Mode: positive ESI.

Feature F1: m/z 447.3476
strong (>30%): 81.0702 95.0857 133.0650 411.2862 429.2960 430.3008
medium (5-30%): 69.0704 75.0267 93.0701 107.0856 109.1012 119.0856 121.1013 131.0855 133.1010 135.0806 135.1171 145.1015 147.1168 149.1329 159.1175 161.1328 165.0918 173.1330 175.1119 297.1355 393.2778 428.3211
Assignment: Ion formula probably C28H47O4+. Observed at 4.6 min.
Annotated peaks: 69.0704 = C5H9+; 81.0702 = C6H9+; 93.0701 = C7H9+; 95.0857 = C7H11+; 107.0856 = C8H11+; 109.1012 = C8H13+; 119.0856 = C9H11+; 121.1013 = C9H13+; 131.0855 = C10H11+; 133.0650 = C9H9O+; 133.1010 = C10H13+; 135.0806 = C9H11O+; 135.1171 = C10H15+; 145.1015 = C11H13+; 147.1168 = C11H15+; 149.1329 = C11H17+; 159.1175 = C12H15+; 161.1328 = C12H17+; 165.0918 = C10H13O2+; 173.1330 = C13H17+; 175.1119 = C12H15O+

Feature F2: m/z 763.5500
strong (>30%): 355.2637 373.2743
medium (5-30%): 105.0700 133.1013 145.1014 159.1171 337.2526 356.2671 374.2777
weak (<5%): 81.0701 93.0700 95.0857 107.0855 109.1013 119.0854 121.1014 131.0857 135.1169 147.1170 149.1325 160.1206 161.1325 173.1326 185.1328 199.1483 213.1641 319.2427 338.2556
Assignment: Ion formula probably C48H75O7+. Another ion of the same compound would help confirm this. Observed at 4.6 min.
Annotated peaks: 105.0700 = C8H9+; 133.1013 = C10H13+; 145.1014 = C11H13+; 147.1170 = C11H15+; 159.1171 = C12H15+; 161.1325 = C12H17+; 173.1326 = C13H17+; 199.1483 = C15H19+; 337.2526 = C24H33O+; 355.2637 = C24H35O2+; 373.2743 = C24H37O3+

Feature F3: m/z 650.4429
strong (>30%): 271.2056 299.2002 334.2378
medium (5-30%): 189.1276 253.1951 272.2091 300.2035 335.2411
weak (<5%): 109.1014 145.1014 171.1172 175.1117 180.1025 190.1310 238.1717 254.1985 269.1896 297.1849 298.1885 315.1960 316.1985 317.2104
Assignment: Ion formula probably C40H60NO6+. Another ion of the same compound would help confirm this. Observed at 4.6 min.
Annotated peaks: 189.1276 = C13H17O+; 253.1951 = C19H25+; 271.2056 = C19H27O+; 299.2002 = C20H27O2+; 317.2104 = C20H29O3+; 334.2378 = C20H32NO3+

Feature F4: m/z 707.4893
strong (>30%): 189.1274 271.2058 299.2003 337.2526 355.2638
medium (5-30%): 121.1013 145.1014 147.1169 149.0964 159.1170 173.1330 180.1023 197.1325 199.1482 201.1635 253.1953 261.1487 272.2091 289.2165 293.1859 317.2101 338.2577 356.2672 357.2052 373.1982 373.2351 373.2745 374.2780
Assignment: Low-mass fragments fit 173.1330 C13H17+, 159.1170 C12H15+, 147.1169 C11H15+, 145.1014 C11H13+, 121.1013 C9H13+. Observed at 4.6 min.

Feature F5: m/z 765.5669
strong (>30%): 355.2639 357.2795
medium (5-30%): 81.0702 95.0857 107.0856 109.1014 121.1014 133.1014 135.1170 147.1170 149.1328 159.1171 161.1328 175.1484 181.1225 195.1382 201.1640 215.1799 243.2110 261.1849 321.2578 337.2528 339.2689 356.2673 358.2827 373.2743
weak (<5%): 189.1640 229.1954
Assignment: Ion formula probably C48H77O7+. Observed at 4.6 min.
Annotated peaks: 81.0702 = C6H9+; 95.0857 = C7H11+; 107.0856 = C8H11+; 109.1014 = C8H13+; 121.1014 = C9H13+; 133.1014 = C10H13+; 135.1170 = C10H15+; 147.1170 = C11H15+; 149.1328 = C11H17+; 159.1171 = C12H15+; 161.1328 = C12H17+; 175.1484 = C13H19+; 181.1225 = C11H17O2+; 189.1640 = C14H21+; 195.1382 = C12H19O2+; 201.1640 = C15H21+; 215.1799 = C16H23+; 229.1954 = C17H25+; 243.2110 = C18H27+; 261.1849 = C17H25O2+; 321.2578 = C24H33+; 337.2528 = C24H33O+; 339.2689 = C24H35O+; 355.2639 = C24H35O2+; 357.2795 = C24H37O2+; 373.2743 = C24H37O3+

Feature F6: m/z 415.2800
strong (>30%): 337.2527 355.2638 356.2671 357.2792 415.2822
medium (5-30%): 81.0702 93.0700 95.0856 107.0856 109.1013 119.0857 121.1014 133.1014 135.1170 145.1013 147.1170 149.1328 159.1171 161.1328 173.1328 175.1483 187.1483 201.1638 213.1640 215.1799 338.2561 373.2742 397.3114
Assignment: [M+Na]+ of C24H40O4; probably ChenoDeoxyCholic acid, CC(CCC(=O)O)C1CCC2C3C(O)CC4CC(O)CCC4(C)C3CCC12C or a near isomer. Class: Steroids and steroid derivatives. Observed at 4.6 min.
Annotated peaks: 81.0702 = C6H9+; 93.0700 = C7H9+; 95.0856 = C7H11+; 107.0856 = C8H11+; 109.1013 = C8H13+; 119.0857 = C9H11+; 121.1014 = C9H13+; 133.1014 = C10H13+; 135.1170 = C10H15+; 145.1013 = C11H13+; 147.1170 = C11H15+; 149.1328 = C11H17+; 159.1171 = C12H15+; 161.1328 = C12H17+; 173.1328 = C13H17+; 175.1483 = C13H19+; 187.1483 = C14H19+; 201.1638 = C15H21+; 213.1640 = C16H21+; 215.1799 = C16H23+; 355.2638 = C24H35O2+ (H5NaO2 lost); 357.2792 = C24H37O2+ (H3NaO2 lost); 373.2742 = C24H37O3+ (H3NaO lost); 415.2822 = precursor

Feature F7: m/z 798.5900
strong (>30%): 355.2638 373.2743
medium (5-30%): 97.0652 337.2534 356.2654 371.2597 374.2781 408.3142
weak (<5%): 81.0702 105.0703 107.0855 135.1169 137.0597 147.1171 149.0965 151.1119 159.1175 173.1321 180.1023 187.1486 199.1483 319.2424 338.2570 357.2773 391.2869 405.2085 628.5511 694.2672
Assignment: Ion formula probably C48H80NO8+. Another ion of the same compound would help confirm this. Observed at 4.7 min.
Annotated peaks: 97.0652 = C6H9O+; 180.1023 = C10H14NO2+; 337.2534 = C24H33O+; 355.2638 = C24H35O2+; 371.2597 = C24H35O3+; 373.2743 = C24H37O3+

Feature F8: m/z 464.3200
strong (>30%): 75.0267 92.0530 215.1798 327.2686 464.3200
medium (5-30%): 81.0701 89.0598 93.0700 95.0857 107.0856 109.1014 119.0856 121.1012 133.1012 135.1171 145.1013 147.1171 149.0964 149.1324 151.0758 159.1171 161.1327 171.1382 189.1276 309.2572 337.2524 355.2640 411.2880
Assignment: Ion formula probably C27H46NO3S+. Observed at 4.7 min.
Ranked candidates for C27H45NO3S [M+H]+: CSCCNC(=O)CCC(C)C1CCC2C3CCC4CC(O)CCC4(C)C3CC(=O)C12C (in silico) 0.12; not listed 0.88
Annotated peaks: 75.0267 = C3H7S+; 81.0701 = C6H9+; 92.0530 = C3H10NS+; 93.0700 = C7H9+; 95.0857 = C7H11+; 107.0856 = C8H11+; 109.1014 = C8H13+; 119.0856 = C9H11+; 121.1012 = C9H13+; 133.1012 = C10H13+; 135.1171 = C10H15+; 145.1013 = C11H13+; 147.1171 = C11H15+; 149.0964 = C10H13O+; 149.1324 = C11H17+; 151.0758 = C9H11O2+; 159.1171 = C12H15+; 161.1327 = C12H17+; 171.1382 = C10H19O2+; 189.1276 = C13H17O+; 215.1798 = C16H23+; 309.2572 = C23H33+; 327.2686 = C23H35O+; 337.2524 = C24H33O+; 355.2640 = C24H35O2+; 464.3200 = precursor

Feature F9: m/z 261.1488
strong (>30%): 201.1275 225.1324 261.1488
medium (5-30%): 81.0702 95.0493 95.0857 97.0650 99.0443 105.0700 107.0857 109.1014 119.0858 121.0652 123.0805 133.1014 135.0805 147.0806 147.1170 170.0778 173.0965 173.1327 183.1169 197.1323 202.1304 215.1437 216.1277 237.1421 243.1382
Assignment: Ion C16H21O3+, likely [M+H]+ of C16H20O3; structure open. Observed at 4.7 min.
Annotated peaks: 81.0702 = C6H9+; 95.0493 = C6H7O+; 95.0857 = C7H11+; 97.0650 = C6H9O+; 99.0443 = C5H7O2+; 105.0700 = C8H9+; 107.0857 = C8H11+; 109.1014 = C8H13+; 119.0858 = C9H11+; 121.0652 = C8H9O+; 123.0805 = C8H11O+; 133.1014 = C10H13+; 135.0805 = C9H11O+; 147.0806 = C10H11O+; 147.1170 = C11H15+; 173.0965 = C12H13O+ (C4H8O2 lost); 173.1327 = C13H17+ (C3H4O3 lost); 183.1169 = C14H15+ (C2H6O3 lost); 197.1323 = C15H17+ (CH2O2 + H2O lost); 201.1275 = C14H17O+ (C2H4O2 lost); 215.1437 = C15H19O+ (CH2O2 lost); 243.1382 = C16H19O2+ (H2O lost); 261.1488 = precursor

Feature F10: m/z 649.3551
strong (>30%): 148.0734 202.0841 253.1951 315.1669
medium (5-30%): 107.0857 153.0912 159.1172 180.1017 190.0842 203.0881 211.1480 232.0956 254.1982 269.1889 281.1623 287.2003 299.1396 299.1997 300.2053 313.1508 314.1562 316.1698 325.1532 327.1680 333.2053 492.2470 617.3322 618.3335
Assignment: Ion formula probably C34H50N4NaO7+. Observed at 4.7 min.
Annotated peaks: 107.0857 = C8H11+; 148.0734 = C7H11NNaO+; 153.0912 = C9H13O2+; 159.1172 = C12H15+; 180.1017 = C10H14NO2+; 190.0842 = C9H13NNaO2+; 202.0841 = C10H13NNaO2+; 211.1480 = C16H19+; 253.1951 = C19H25+; 617.3322 = C33H46N4NaO6+ (CH4O lost)

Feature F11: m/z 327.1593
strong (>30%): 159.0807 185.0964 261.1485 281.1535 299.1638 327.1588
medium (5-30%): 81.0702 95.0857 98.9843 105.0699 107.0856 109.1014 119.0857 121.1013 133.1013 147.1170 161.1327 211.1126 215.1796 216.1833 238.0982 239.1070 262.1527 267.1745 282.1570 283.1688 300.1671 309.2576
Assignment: Ion formula probably C20H23O4+. Observed at 4.7 min.
Annotated peaks: 81.0702 = C6H9+; 95.0857 = C7H11+; 105.0699 = C8H9+; 107.0856 = C8H11+; 109.1014 = C8H13+; 119.0857 = C9H11+; 121.1013 = C9H13+; 133.1013 = C10H13+; 147.1170 = C11H15+; 159.0807 = C11H11O+; 161.1327 = C12H17+; 185.0964 = C13H13O+; 211.1126 = C15H15O+; 239.1070 = C16H15O2+ (C4H8O2 lost); 261.1485 = C16H21O3+ (C4H2O lost); 281.1535 = C19H21O2+ (CH2O2 lost); 283.1688 = C19H23O2+ (CO2 lost); 299.1638 = C19H23O3+ (CO lost); 327.1588 = precursor

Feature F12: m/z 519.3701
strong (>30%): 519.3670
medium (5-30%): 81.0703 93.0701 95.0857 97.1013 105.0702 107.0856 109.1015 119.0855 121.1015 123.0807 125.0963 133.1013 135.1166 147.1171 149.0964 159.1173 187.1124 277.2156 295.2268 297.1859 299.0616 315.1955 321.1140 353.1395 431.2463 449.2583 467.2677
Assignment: Ion formula probably C31H51O6+. A better scan would help confirm this. Observed at 4.7 min.
Annotated peaks: 81.0703 = C6H9+; 93.0701 = C7H9+; 95.0857 = C7H11+; 97.1013 = C7H13+; 105.0702 = C8H9+; 107.0856 = C8H11+; 109.1015 = C8H13+; 119.0855 = C9H11+; 121.1015 = C9H13+; 123.0807 = C8H11O+; 125.0963 = C8H13O+; 133.1013 = C10H13+; 135.1166 = C10H15+; 147.1171 = C11H15+; 149.0964 = C10H13O+; 159.1173 = C12H15+; 187.1124 = C13H15O+; 277.2156 = C18H29O2+; 295.2268 = C18H31O3+; 315.1955 = C20H27O3+; 519.3670 = precursor

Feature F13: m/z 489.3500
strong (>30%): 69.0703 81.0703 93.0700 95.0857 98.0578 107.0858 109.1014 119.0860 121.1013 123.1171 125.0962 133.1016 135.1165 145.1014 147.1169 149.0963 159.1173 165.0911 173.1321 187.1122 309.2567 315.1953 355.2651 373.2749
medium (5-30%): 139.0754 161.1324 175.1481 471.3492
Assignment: Low-mass fragments fit 173.1321 C13H17+, 161.1324 C12H17+, 159.1173 C12H15+, 147.1169 C11H15+, 145.1014 C11H13+, 135.1165 C10H15+, 133.1016 C10H13+, 123.1171 C9H15+, 121.1013 C9H13+, 119.0860 C9H11+, 109.1014 C8H13+, 107.0858 C8H11+, 95.0857 C7H11+, 93.0700 C7H9+, 81.0703 C6H9+, 69.0703 C5H9+. Observed at 4.7 min.

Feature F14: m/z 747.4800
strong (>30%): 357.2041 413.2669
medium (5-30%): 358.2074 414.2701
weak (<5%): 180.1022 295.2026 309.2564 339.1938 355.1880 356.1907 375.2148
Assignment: [2M+Na]+ of C22H34O4; a weak lead is Diheptyl phthalate, CCCCCCCOC(=O)c1ccccc1C(=O)OCCCCCCC or something close to it. Class: Benzene and substituted derivatives. Another ion of the same compound would help confirm this. Observed at 4.7 min.
Annotated peaks: 355.1880 = C20H28NaO4+; 357.2041 = C20H30NaO4+

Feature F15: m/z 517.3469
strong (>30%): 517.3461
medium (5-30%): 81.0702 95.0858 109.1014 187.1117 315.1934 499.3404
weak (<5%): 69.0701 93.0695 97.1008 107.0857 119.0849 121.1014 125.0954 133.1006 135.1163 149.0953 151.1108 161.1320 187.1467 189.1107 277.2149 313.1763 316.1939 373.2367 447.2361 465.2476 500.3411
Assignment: Low-mass fragments fit 161.1320 C12H17+, 135.1163 C10H15+, 133.1006 C10H13+, 121.1014 C9H13+, 119.0849 C9H11+, 109.1014 C8H13+, 107.0857 C8H11+, 97.1008 C7H13+, 95.0858 C7H11+, 93.0695 C7H9+, 81.0702 C6H9+, 69.0701 C5H9+. Observed at 4.8 min.

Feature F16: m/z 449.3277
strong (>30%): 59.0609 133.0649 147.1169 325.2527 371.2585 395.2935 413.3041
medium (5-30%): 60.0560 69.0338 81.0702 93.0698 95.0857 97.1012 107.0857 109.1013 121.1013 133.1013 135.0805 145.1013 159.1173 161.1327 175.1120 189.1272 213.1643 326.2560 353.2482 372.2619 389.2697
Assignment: Ion formula probably C27H45O5+. Observed at 4.8 min.
Annotated peaks: 69.0338 = C4H5O+; 81.0702 = C6H9+; 93.0698 = C7H9+; 95.0857 = C7H11+; 97.1012 = C7H13+; 107.0857 = C8H11+; 109.1013 = C8H13+; 121.1013 = C9H13+; 133.0649 = C9H9O+; 133.1013 = C10H13+; 135.0805 = C9H11O+; 145.1013 = C11H13+; 147.1169 = C11H15+; 159.1173 = C12H15+; 161.1327 = C12H17+; 175.1120 = C12H15O+; 189.1272 = C13H17O+; 213.1643 = C16H21+; 353.2482 = C24H33O2+ (C3H12O3 lost); 371.2585 = C24H35O3+ (C3H10O2 lost); 389.2697 = C24H37O4+ (C3H8O lost); 395.2935 = C27H39O2+ (3 H2O lost); 413.3041 = C27H41O3+ (2 H2O lost)

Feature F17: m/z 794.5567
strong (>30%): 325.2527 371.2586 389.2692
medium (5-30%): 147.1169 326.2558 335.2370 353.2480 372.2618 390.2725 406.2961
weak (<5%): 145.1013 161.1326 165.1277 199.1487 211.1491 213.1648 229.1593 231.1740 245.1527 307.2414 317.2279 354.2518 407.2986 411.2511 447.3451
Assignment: [2M+NH4]+ of C24H36O4; best candidate, uncertain: 3,12-Diketocholanic acid, CC(CCC(=O)O)C1CCC2C3CCC4CC(=O)CCC4(C)C3CC(=O)C12C. Class: Steroids and steroid derivatives. Another ion of the same compound would help confirm this. Observed at 4.8 min.
Annotated peaks: 145.1013 = C11H13+; 147.1169 = C11H15+; 325.2527 = C23H33O+; 335.2370 = C24H31O+; 353.2480 = C24H33O2+; 371.2586 = C24H35O3+; 389.2692 = C24H37O4+; 406.2961 = C24H40NO4+

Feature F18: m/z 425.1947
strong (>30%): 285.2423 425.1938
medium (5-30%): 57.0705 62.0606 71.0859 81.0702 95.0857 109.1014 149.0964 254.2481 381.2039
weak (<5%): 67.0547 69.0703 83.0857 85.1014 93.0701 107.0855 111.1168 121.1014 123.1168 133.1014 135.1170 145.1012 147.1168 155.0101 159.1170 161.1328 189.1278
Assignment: Ion formula probably C23H30NaO6+. Another ion of the same compound would help confirm this. Observed at 4.8 min.

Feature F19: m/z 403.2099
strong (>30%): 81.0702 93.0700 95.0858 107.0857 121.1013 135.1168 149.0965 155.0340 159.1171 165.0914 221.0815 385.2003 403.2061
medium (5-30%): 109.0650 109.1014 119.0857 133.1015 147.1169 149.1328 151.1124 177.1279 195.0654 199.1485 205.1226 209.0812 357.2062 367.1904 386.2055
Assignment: Ion C23H31O6+, likely [M+H]+ of C23H30O6; structure open. A better scan would help confirm this. Observed at 4.8 min.
Annotated peaks: 81.0702 = C6H9+; 93.0700 = C7H9+; 95.0858 = C7H11+; 107.0857 = C8H11+; 109.0650 = C7H9O+; 109.1014 = C8H13+; 119.0857 = C9H11+; 121.1013 = C9H13+; 133.1015 = C10H13+; 135.1168 = C10H15+; 147.1169 = C11H15+; 149.0965 = C10H13O+; 149.1328 = C11H17+; 151.1124 = C10H15O+; 155.0340 = C7H7O4+; 159.1171 = C12H15+; 165.0914 = C10H13O2+; 177.1279 = C12H17O+; 195.0654 = C10H11O4+; 199.1485 = C15H19+; 205.1226 = C13H17O2+; 209.0812 = C11H13O4+; 221.0815 = C12H13O4+; 357.2062 = C22H29O4+ (CH2O2 lost); 367.1904 = C23H27O4+ (2 H2O lost); 385.2003 = C23H29O5+ (H2O lost)

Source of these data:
Source: Rattus norvegicus
MS platform: Q Exactive
Study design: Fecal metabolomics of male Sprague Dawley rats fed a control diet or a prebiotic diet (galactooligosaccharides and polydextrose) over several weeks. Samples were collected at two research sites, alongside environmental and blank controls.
Material: feces
Project: ONR RatStudy
